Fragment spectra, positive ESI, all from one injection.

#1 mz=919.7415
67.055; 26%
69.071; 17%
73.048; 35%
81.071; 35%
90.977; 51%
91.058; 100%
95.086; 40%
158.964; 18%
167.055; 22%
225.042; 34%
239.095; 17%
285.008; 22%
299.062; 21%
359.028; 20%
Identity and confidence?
Fragments with one fitting formula: 95.086 C7H11+, 81.071 C6H9+, 69.071 C5H9+, 67.055 C5H7+. RT = 1344 s

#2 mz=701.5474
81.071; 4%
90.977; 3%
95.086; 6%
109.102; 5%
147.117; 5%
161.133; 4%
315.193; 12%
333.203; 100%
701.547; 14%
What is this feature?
Best ion formula, uncertain: C45H74NaO4+. RT = 1354 s

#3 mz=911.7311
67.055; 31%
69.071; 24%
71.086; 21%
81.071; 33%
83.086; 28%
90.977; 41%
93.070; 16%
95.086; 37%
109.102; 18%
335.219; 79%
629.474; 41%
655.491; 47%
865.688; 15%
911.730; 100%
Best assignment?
Fragments with one fitting formula: 109.102 C8H13+, 95.086 C7H11+, 93.070 C7H9+, 83.086 C6H11+, 81.071 C6H9+, 71.086 C5H11+, 69.071 C5H9+, 67.055 C5H7+. RT = 1359 s

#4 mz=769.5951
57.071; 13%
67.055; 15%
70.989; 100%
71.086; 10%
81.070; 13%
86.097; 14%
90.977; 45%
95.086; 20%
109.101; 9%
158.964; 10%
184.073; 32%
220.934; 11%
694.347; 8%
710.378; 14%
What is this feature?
Fragments with one fitting formula: 109.101 C8H13+, 95.086 C7H11+, 86.097 C5H12N+, 81.070 C6H9+, 71.086 C5H11+, 57.071 C4H9+. RT = 1360 s

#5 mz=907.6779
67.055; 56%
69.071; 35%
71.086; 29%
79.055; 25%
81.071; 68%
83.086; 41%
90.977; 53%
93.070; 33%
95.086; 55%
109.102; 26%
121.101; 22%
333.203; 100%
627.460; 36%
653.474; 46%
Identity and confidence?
Fragments with one fitting formula: 109.102 C8H13+, 95.086 C7H11+, 93.070 C7H9+, 83.086 C6H11+, 81.071 C6H9+, 79.055 C6H7+, 71.086 C5H11+, 69.071 C5H9+, 67.055 C5H7+. RT = 1361 s

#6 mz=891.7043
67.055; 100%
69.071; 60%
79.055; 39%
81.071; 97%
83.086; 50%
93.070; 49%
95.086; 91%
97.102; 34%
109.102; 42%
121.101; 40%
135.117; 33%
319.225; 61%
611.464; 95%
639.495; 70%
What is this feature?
Fragments with one fitting formula: 109.102 C8H13+, 97.102 C7H13+, 95.086 C7H11+, 93.070 C7H9+, 83.086 C6H11+, 81.071 C6H9+, 79.055 C6H7+, 69.071 C5H9+, 67.055 C5H7+. RT = 1367 s

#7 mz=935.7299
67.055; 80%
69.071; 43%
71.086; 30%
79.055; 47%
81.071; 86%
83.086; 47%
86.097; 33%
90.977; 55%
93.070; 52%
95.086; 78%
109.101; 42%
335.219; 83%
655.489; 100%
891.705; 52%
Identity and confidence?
Fragments with one fitting formula: 109.101 C8H13+, 95.086 C7H11+, 93.070 C7H9+, 86.097 C5H12N+, 83.086 C6H11+, 81.071 C6H9+, 79.055 C6H7+, 71.086 C5H11+, 69.071 C5H9+, 67.055 C5H7+. RT = 1367 s

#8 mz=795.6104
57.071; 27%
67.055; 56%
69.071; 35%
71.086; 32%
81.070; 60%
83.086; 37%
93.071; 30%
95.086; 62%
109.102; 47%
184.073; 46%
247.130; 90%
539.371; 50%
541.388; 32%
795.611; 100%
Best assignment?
Fragments with one fitting formula: 109.102 C8H13+, 95.086 C7H11+, 93.071 C7H9+, 83.086 C6H11+, 81.070 C6H9+, 71.086 C5H11+, 67.055 C5H7+, 57.071 C4H9+. RT = 1370 s

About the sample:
Study organism: Homo sapiens
Mass spectrometer: Q Exactive Plus
Project: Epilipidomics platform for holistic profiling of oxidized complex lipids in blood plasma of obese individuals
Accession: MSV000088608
